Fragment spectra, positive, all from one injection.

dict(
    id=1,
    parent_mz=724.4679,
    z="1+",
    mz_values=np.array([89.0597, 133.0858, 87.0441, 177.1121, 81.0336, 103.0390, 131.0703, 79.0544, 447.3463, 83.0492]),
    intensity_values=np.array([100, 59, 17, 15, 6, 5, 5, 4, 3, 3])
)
Tentative composition C32H70NO16+. Retention 3.2 min.
Peak formulas, by exact mass: 177.1121 C8H17O4+ | 131.0703 C6H11O3+ | 103.0390 C4H7O3+ | 89.0597 C4H9O2+ | 87.0441 C4H7O2+ | 81.0336 C5H5O+
Ranked candidates for C32H66O16 [M+NH4]+: OCCOCCOCCOCCOCCOCCOCCOCCCCOCCOCCOCCOCCOCCOCCOCCO (in silico), p=0.08 | CCOCCOCCOCCOCCOCCOCCOCCOCCOCCOCCOCCOCCOCCOCCOCCO, p=0.07 | none of these, p=0.85

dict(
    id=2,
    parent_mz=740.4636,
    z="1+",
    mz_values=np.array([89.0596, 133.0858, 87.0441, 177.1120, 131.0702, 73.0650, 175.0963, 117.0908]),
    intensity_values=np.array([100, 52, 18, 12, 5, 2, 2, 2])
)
[M+NH4]+ of C32H66O17, probably HO-PEG16-OH, OCCOCCOCCOCCOCCOCCOCCOCCOCCOCCOCCOCCOCCOCCOCCOCCO. Retention 3.2 min.
Peak formulas, by exact mass: 177.1120 C8H17O4+ (*CCOCCOCCOCCO) | 131.0702 C6H11O3+ | 89.0596 C4H9O2+ (*CCOCCO) | 87.0441 C4H7O2+
Ranked candidates for C32H66O17 [M+NH4]+: HO-PEG16-OH, OCCOCCOCCOCCOCCOCCOCCOCCOCCOCCOCCOCCOCCOCCOCCOCCO, p=0.84 | none of these, p=0.16

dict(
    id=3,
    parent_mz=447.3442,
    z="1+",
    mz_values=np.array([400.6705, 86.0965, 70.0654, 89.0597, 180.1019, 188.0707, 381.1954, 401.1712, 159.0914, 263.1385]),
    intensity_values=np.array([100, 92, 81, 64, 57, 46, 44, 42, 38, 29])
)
By mass alone: 159.0914 C10H11N2+, 89.0597 C4H9O2+, 86.0965 C5H12N+, 70.0654 C4H8N+. Often a marker: 159.0914 (tryptophan immonium), 89.0597 (polyethylene glycol unit), 86.0965 (leucine or isoleucine immonium); isomers are possible. Retention 3.2 min.

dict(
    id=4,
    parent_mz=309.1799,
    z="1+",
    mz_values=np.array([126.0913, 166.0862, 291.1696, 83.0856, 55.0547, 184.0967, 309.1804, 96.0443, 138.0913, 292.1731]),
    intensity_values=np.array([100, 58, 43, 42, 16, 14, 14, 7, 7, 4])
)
The ion is C16H25N2O4+. This scan alone may not settle the call. Retention 3.2 min.
Peak formulas, by exact mass: 309.1804 C16H25N2O4+ (precursor) | 291.1696 C16H23N2O3+ | 184.0967 C9H14NO3+ | 166.0862 C9H12NO2+ | 138.0913 C8H12NO+ | 126.0913 C7H12NO+ | 96.0443 C5H6NO+ | 83.0856 C6H11+ | 55.0547 C4H7+

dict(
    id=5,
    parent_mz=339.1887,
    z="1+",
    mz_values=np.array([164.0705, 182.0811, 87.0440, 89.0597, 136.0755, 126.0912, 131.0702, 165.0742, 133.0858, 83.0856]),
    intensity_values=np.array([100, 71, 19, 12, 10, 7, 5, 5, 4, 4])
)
Tentative composition C15H28N2NaO5+. Another ion of the same compound would help confirm this. Retention 3.3 min.
Peak formulas, by exact mass: 182.0811 C9H12NO3+ | 164.0705 C9H10NO2+ | 136.0755 C8H10NO+ | 131.0702 C6H11O3+ | 126.0912 C7H12NO+ | 89.0597 C4H9O2+ | 87.0440 C4H7O2+

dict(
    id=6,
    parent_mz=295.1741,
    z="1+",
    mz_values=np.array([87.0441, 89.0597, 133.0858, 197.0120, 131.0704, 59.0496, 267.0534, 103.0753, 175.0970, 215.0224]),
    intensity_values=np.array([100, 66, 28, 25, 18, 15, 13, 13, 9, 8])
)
C13H27O7+; most likely C13H26O7 as [M+H]+. No structure assigned. Retention 3.3 min.
Peak formulas, by exact mass: 175.0970 C8H15O4+ | 131.0704 C6H11O3+ | 103.0753 C5H11O2+ | 89.0597 C4H9O2+ | 87.0441 C4H7O2+ | 59.0496 C3H7O+
Ranked candidates for C13H26O7 [M+H]+: COCCOCCOCCOCCOCCC(=O)OC, p=0.18 | none of these, p=0.82

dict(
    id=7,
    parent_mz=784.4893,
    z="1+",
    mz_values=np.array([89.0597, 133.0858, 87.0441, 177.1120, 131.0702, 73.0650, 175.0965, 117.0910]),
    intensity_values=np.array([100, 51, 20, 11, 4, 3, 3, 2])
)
[M+NH4]+ of C34H70O18, probably HO-PEG17-OH, OCCOCCOCCOCCOCCOCCOCCOCCOCCOCCOCCOCCOCCOCCOCCOCCOCCO. Retention 3.3 min.
Peak formulas, by exact mass: 177.1120 C8H17O4+ (*CCOCCOCCOCCO) | 131.0702 C6H11O3+ | 89.0597 C4H9O2+ (*CCOCCO) | 87.0441 C4H7O2+
Ranked candidates for C34H70O18 [M+NH4]+: HO-PEG17-OH, OCCOCCOCCOCCOCCOCCOCCOCCOCCOCCOCCOCCOCCOCCOCCOCCOCCO, p=0.87 | none of these, p=0.13

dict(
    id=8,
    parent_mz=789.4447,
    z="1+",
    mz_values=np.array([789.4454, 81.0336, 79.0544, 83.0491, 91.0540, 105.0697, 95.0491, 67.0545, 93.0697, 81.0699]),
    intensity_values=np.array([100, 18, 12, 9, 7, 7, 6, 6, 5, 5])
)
[M+Na]+ of C34H70O18, probably HO-PEG17-OH, OCCOCCOCCOCCOCCOCCOCCOCCOCCOCCOCCOCCOCCOCCOCCOCCOCCO. Another ion of the same compound would help confirm this. Retention 3.3 min.
Peak formulas, by exact mass: 789.4454 C34H70NaO18+ (precursor) | 105.0697 C8H9+ | 95.0491 C6H7O+ | 93.0697 C7H9+ | 91.0540 C7H7+ | 83.0491 C5H7O+ | 81.0699 C6H9+ | 81.0336 C5H5O+ | 79.0544 C6H7+ | 67.0545 C5H7+

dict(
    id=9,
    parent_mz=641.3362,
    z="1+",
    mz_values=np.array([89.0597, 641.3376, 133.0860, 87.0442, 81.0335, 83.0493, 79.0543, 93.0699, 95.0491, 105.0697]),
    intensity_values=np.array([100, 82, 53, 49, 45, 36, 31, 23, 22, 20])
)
By mass alone: 105.0697 C8H9+, 93.0699 C7H9+, 89.0597 C4H9O2+, 87.0442 C4H7O2+, 83.0493 C5H7O+, 81.0335 C5H5O+, 79.0543 C6H7+. Often a marker: 89.0597 (polyethylene glycol unit); isomers are possible. Retention 3.3 min.

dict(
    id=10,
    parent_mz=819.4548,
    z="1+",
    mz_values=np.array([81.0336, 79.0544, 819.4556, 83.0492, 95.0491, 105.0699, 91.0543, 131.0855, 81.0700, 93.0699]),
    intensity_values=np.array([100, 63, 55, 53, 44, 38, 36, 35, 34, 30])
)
C35H72NaO19+; most likely C35H72O19 as [M+Na]+. No structure assigned. Another ion of the same compound would help confirm this. Retention 3.3 min.
Peak formulas, by exact mass: 819.4556 C35H72NaO19+ (precursor) | 131.0855 C10H11+ | 105.0699 C8H9+ | 95.0491 C6H7O+ | 93.0699 C7H9+ | 91.0543 C7H7+ | 83.0492 C5H7O+ | 81.0700 C6H9+ | 81.0336 C5H5O+ | 79.0544 C6H7+

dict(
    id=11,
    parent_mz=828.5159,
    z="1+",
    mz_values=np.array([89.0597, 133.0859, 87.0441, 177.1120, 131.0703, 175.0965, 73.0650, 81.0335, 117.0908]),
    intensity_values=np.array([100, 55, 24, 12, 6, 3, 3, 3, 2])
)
[M+NH4]+ of C36H74O19, probably OCCOCCOCCOCCOCCOCCOCCOCCOCCOCCOCCOCCOCCOCCOCCOCCOCCOCCO. Class: Organooxygen compounds. Retention 3.4 min.
Peak formulas, by exact mass: 177.1120 C8H17O4+ (*CCOCCOCCOCCO) | 131.0703 C6H11O3+ | 89.0597 C4H9O2+ (*CCOCCO) | 87.0441 C4H7O2+
Ranked candidates for C36H74O19 [M+NH4]+: OCCOCCOCCOCCOCCOCCOCCOCCOCCOCCOCCOCCOCCOCCOCCOCCOCCOCCO, p=0.70 | none of these, p=0.30

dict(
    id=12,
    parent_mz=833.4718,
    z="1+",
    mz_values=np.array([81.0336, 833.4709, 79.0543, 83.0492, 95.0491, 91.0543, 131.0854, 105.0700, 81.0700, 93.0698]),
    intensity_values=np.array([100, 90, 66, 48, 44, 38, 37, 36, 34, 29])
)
[M+Na]+ of C36H74O19; best candidate, uncertain: OCCOCCOCCOCCOCCOCCOCCOCCOCCOCCOCCOCCOCCOCCOCCOCCOCCOCCO. Class: Organooxygen compounds. Another ion of the same compound would help confirm this. Retention 3.4 min.
Peak formulas, by exact mass: 833.4709 C36H74NaO19+ (precursor) | 131.0854 C10H11+ | 105.0700 C8H9+ | 95.0491 C6H7O+ | 93.0698 C7H9+ | 91.0543 C7H7+ | 83.0492 C5H7O+ | 81.0700 C6H9+ | 81.0336 C5H5O+ | 79.0543 C6H7+

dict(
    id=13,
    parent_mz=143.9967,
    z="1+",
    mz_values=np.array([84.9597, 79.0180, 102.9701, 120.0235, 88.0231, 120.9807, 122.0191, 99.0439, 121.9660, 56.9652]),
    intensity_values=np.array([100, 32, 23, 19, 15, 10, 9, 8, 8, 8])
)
Reads as inorganic or metal-containing ion. This scan alone may not settle the call. Retention 3.4 min.

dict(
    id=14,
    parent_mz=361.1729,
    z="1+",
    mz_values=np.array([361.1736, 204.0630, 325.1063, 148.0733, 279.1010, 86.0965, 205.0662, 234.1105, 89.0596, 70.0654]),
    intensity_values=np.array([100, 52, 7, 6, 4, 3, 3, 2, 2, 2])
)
Tentative composition C17H26N2NaO5+. Another ion of the same compound would help confirm this. Retention 3.4 min.
Peak formulas, by exact mass: 361.1736 C17H26N2NaO5+ (precursor) | 234.1105 C11H17NNaO3+ | 204.0630 C9H11NNaO3+ | 148.0733 C7H11NNaO+ | 86.0965 C5H12N+

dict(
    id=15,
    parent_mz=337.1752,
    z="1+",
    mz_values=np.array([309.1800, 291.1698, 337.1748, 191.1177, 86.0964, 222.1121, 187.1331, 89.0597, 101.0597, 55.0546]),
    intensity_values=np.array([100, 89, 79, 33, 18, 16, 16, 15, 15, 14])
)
C17H25N2O5+; most likely C17H24N2O5 as [M+H]+. No structure assigned. This scan alone may not settle the call. Retention 3.4 min.
Peak formulas, by exact mass: 337.1748 C17H25N2O5+ (precursor) | 309.1800 C16H25N2O4+ | 291.1698 C16H23N2O3+ | 222.1121 C12H16NO3+ | 191.1177 C11H15N2O+ | 187.1331 C10H19O3+ | 101.0597 C5H9O2+ | 86.0964 C5H12N+ | 55.0546 C4H7+

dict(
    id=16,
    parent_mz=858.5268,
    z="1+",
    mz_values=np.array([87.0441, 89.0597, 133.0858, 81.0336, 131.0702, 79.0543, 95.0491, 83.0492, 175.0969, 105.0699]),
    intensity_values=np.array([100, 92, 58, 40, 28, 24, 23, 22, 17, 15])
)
By mass alone: 105.0699 C8H9+, 89.0597 C4H9O2+, 87.0441 C4H7O2+, 83.0492 C5H7O+, 81.0336 C5H5O+, 79.0543 C6H7+. Often a marker: 89.0597 (polyethylene glycol unit); isomers are possible. Retention 3.4 min.

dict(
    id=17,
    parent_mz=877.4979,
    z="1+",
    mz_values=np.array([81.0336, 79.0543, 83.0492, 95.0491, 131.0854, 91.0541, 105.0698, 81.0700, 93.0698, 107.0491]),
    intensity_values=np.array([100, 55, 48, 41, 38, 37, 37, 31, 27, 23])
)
C40H77O20+; most likely C20H38O10 as [2M+H]+. No structure assigned. Another ion of the same compound would help confirm this. Retention 3.4 min.
Peak formulas, by exact mass: 131.0854 C10H11+ | 107.0491 C7H7O+ | 105.0698 C8H9+ | 95.0491 C6H7O+ | 93.0698 C7H9+ | 91.0541 C7H7+ | 83.0492 C5H7O+ | 81.0700 C6H9+ | 81.0336 C5H5O+ | 79.0543 C6H7+

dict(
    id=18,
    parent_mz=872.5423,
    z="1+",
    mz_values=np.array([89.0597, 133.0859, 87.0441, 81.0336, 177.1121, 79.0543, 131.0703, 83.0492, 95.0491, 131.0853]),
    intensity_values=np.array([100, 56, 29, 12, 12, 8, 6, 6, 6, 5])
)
[M+NH4]+ of C38H78O20, probably OCCOCCOCCOCCOCCOCCOCCOCCOCCOCCOCCOCCOCCOCCOCCOCCOCCOCCOCCO. Class: Organooxygen compounds. Retention 3.4 min.
Peak formulas, by exact mass: 177.1121 C8H17O4+ (*CCOCCOCCOCCO) | 131.0853 C10H11+ | 131.0703 C6H11O3+ | 95.0491 C6H7O+ | 89.0597 C4H9O2+ (*CCOCCO) | 87.0441 C4H7O2+ | 83.0492 C5H7O+ | 81.0336 C5H5O+ | 79.0543 C6H7+
Ranked candidates for C38H78O20 [M+NH4]+: OCCOCCOCCOCCOCCOCCOCCOCCOCCOCCOCCOCCOCCOCCOCCOCCOCCOCCOCCO, p=0.70 | none of these, p=0.30

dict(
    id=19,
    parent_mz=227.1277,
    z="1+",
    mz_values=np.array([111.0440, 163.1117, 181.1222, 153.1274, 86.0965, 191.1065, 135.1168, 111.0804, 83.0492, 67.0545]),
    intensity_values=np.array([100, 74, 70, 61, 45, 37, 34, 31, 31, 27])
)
Mass differences fit 2 H2O to 191.1065, CH2O2 to 181.1222, CH2O2 + H2O to 163.1117, C2H2O3 to 153.1274. By mass alone: 153.1274 C10H17O+, 135.1168 C10H15+, 86.0965 C5H12N+, 83.0492 C5H7O+, 67.0545 C5H7+. Often a marker: 86.0965 (leucine or isoleucine immonium); isomers are possible. Retention 3.5 min.

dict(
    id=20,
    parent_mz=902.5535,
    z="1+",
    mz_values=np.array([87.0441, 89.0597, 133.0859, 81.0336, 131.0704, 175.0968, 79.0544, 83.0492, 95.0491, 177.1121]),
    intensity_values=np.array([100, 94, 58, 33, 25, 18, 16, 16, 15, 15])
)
By mass alone: 131.0704 C6H11O3+, 89.0597 C4H9O2+, 87.0441 C4H7O2+, 83.0492 C5H7O+, 81.0336 C5H5O+, 79.0544 C6H7+. Often a marker: 89.0597 (polyethylene glycol unit); isomers are possible. Retention 3.5 min.

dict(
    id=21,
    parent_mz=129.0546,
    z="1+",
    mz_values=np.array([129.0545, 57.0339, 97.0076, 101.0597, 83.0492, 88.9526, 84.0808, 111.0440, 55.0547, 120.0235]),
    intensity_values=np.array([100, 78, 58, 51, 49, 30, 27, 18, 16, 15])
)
Mass differences fit H2O to 111.0440, CO to 101.0597, CH2O2 to 83.0492, C2H2O3 to 55.0547. By mass alone: 83.0492 C5H7O+, 57.0339 C3H5O+, 55.0547 C4H7+. Retention 3.5 min.

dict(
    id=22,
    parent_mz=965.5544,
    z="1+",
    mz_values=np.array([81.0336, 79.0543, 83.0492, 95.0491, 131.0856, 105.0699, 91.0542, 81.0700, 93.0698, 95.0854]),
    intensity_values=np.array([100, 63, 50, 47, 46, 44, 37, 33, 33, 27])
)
C44H85O22+; most likely C22H42O11 as [2M+H]+. No structure assigned. Another ion of the same compound would help confirm this. Retention 3.5 min.
Peak formulas, by exact mass: 131.0856 C10H11+ | 105.0699 C8H9+ | 95.0854 C7H11+ | 95.0491 C6H7O+ | 93.0698 C7H9+ | 91.0542 C7H7+ | 83.0492 C5H7O+ | 81.0700 C6H9+ | 81.0336 C5H5O+ | 79.0543 C6H7+

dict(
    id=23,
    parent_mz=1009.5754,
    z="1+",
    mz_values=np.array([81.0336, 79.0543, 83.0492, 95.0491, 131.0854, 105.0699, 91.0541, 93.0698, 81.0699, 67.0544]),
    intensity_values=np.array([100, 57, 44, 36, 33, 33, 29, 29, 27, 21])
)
[M+Na]+ of C44H90O23; best candidate, uncertain: OCCOCCOCCOCCOCCOCCOCCOCCOCCOCCOCCOCCOCCOCCOCCOCCOCCOCCOCCOCCOCCOCCO. Another ion of the same compound would help confirm this. Retention 3.6 min.
Peak formulas, by exact mass: 131.0854 C10H11+ | 105.0699 C8H9+ | 95.0491 C6H7O+ | 93.0698 C7H9+ | 91.0541 C7H7+ | 83.0492 C5H7O+ | 81.0699 C6H9+ | 81.0336 C5H5O+ | 79.0543 C6H7+ | 67.0544 C5H7+

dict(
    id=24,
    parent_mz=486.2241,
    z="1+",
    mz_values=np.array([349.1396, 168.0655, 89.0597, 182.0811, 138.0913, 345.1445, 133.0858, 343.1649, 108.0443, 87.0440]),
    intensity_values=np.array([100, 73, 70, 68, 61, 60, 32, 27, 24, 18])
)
Candidate ion formulas, none certain: C23H37NO8P+ (score 0.55, explains 94%). Under C23H37NO8P+: peaks explained: 349.1396 C15H26O7P+, 345.1445 C16H26O6P+, 343.1649 C17H28O5P+, 182.0811 C9H12NO3+, 168.0655 C8H10NO3+, 138.0913 C8H12NO+, 108.0443 C6H6NO+, 89.0597 C4H9O2+, 87.0440 C4H7O2+. Retention 3.6 min.

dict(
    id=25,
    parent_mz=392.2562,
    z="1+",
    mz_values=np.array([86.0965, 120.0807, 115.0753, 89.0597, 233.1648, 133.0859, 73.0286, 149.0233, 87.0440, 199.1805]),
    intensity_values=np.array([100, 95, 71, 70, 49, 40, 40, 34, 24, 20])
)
C21H34N3O4+; most likely C21H33N3O4 as [M+H]+. No structure assigned. This scan alone may not settle the call. Retention 3.6 min.
Peak formulas, by exact mass: 233.1648 C14H21N2O+ | 199.1805 C11H23N2O+ | 149.0233 C8H5O3+ | 120.0807 C8H10N+ | 115.0753 C6H11O2+ | 87.0440 C4H7O2+ | 86.0965 C5H12N+ | 73.0286 C3H5O2+
Ranked candidates for C21H33N3O4 [M+H]+: Ile-Phe-Ile, CCC(C)C(N)C(=O)NC(Cc1ccccc1)C(=O)NC(C(=O)O)C(C)CC, p=0.06 | Leu-Phe-Ile, CCC(C)C(NC(=O)C(Cc1ccccc1)NC(=O)C(N)CC(C)C)C(=O)O, p=0.04 | Leu-Phe-Leu, CC(C)CC(N)C(=O)NC(Cc1ccccc1)C(=O)NC(CC(C)C)C(=O)O, p=0.03 | none of these, p=0.87

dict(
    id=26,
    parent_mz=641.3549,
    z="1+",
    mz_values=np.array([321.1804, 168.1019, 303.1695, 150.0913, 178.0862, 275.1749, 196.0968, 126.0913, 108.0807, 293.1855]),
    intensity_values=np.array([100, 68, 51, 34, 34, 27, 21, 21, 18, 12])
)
Tentative composition C34H49N4O8+. Another ion of the same compound would help confirm this. Retention 3.6 min.
Peak formulas, by exact mass: 321.1804 C17H25N2O4+ | 303.1695 C17H23N2O3+ | 293.1855 C16H25N2O3+ | 275.1749 C16H23N2O2+ | 196.0968 C10H14NO3+ | 178.0862 C10H12NO2+ | 168.1019 C9H14NO2+ | 150.0913 C9H12NO+ | 126.0913 C7H12NO+ | 108.0807 C7H10N+

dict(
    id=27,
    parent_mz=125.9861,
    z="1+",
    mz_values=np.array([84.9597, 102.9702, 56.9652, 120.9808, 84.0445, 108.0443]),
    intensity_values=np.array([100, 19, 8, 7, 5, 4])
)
Reads as calcium adduct ion (CaC3H4NO2+). Retention 3.6 min.

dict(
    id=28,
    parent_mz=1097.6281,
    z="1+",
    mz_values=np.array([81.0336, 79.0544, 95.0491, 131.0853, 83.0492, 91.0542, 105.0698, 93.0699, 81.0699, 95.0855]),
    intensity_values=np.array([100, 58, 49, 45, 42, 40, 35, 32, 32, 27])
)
[M+Na]+ of C48H98O25; best candidate, uncertain: OCCOCCOCCOCCOCCOCCOCCOCCOCCOCCOCCOCCOCCOCCOCCOCCOCCOCCOCCOCCOCCOCCOCCOCCO. Another ion of the same compound would help confirm this. Retention 3.7 min.
Peak formulas, by exact mass: 131.0853 C10H11+ | 105.0698 C8H9+ | 95.0855 C7H11+ | 95.0491 C6H7O+ | 93.0699 C7H9+ | 91.0542 C7H7+ | 83.0492 C5H7O+ | 81.0699 C6H9+ | 81.0336 C5H5O+ | 79.0544 C6H7+

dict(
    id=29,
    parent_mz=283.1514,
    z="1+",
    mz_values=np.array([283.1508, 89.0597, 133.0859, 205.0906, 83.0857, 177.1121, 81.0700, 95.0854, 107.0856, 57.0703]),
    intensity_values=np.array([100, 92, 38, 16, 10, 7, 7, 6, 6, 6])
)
Tentative composition C13H24NaO5+. Another ion of the same compound would help confirm this. Retention 3.7 min.
Peak formulas, by exact mass: 283.1508 C13H24NaO5+ (precursor) | 177.1121 C8H17O4+ | 107.0856 C8H11+ | 95.0854 C7H11+ | 89.0597 C4H9O2+ | 83.0857 C6H11+ | 81.0700 C6H9+ | 57.0703 C4H9+

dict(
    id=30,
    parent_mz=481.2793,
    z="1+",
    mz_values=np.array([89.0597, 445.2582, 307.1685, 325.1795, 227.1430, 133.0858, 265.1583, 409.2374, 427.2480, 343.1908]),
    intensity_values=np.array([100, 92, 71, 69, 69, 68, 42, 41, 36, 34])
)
Tentative composition C26H41O8+. This scan alone may not settle the call. Retention 3.8 min.
Peak formulas, by exact mass: 445.2582 C26H37O6+ | 427.2480 C26H35O5+ | 409.2374 C26H33O4+ | 227.1430 C16H19O+ | 89.0597 C4H9O2+

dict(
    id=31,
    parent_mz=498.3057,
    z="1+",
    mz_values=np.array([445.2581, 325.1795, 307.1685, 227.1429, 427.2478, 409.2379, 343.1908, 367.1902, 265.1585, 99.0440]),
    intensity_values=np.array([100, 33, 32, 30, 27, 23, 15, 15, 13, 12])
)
C26H44NO8+; most likely C26H40O8 as [M+NH4]+. No structure assigned. Retention 3.8 min.
Peak formulas, by exact mass: 445.2581 C26H37O6+ | 427.2478 C26H35O5+ | 409.2379 C26H33O4+ | 367.1902 C23H27O4+ | 265.1585 C19H21O+ | 227.1429 C16H19O+ | 99.0440 C5H7O2+

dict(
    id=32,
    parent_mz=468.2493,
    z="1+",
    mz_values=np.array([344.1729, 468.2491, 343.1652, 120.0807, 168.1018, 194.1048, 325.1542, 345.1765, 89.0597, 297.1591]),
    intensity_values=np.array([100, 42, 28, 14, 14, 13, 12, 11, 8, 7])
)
Tentative composition C26H34N3O5+. This scan alone may not settle the call. Retention 3.8 min.
Peak formulas, by exact mass: 468.2491 C26H34N3O5+ (precursor) | 344.1729 C19H24N2O4+• | 343.1652 C19H23N2O4+ | 325.1542 C19H21N2O3+ | 297.1591 C18H21N2O2+ | 194.1048 C10H14N2O2+• | 168.1018 C9H14NO2+ | 120.0807 C8H10N+

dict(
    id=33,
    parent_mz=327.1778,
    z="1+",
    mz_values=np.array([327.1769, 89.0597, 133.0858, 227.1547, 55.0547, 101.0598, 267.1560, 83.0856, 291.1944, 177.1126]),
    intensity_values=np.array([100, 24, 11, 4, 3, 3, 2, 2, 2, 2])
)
C15H28NaO6+; most likely C15H28O6 as [M+Na]+. No structure assigned. Retention 3.8 min.
Peak formulas, by exact mass: 327.1769 C15H28NaO6+ (precursor) | 267.1560 C13H24NaO4+ | 177.1126 C8H17O4+ | 101.0598 C5H9O2+ | 89.0597 C4H9O2+ | 83.0856 C6H11+ | 55.0547 C4H7+

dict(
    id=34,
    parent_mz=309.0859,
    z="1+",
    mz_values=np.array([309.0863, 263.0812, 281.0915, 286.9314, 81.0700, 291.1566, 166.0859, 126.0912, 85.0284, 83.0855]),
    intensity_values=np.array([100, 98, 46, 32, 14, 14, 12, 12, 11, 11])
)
Tentative composition C17H13N2O4+. This scan alone may not settle the call. Retention 3.8 min.
Peak formulas, by exact mass: 309.0863 C17H13N2O4+ (precursor) | 281.0915 C16H13N2O3+ | 263.0812 C16H11N2O2+ | 85.0284 C4H5O2+
Ranked candidates for C17H12N2O4 [M+H]+: Flazin, O=C(O)c1cc2c([nH]c3ccccc32)c(-c2ccc(CO)o2)n1, p=0.47 | none of these, p=0.53

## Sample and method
Organism or sample type: Homo sapiens
Mass spectrometer: Q Exactive
Study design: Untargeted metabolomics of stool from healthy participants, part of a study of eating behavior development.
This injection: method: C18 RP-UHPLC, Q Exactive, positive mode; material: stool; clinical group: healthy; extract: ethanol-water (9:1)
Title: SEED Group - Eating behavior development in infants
Keywords: Metabolomics
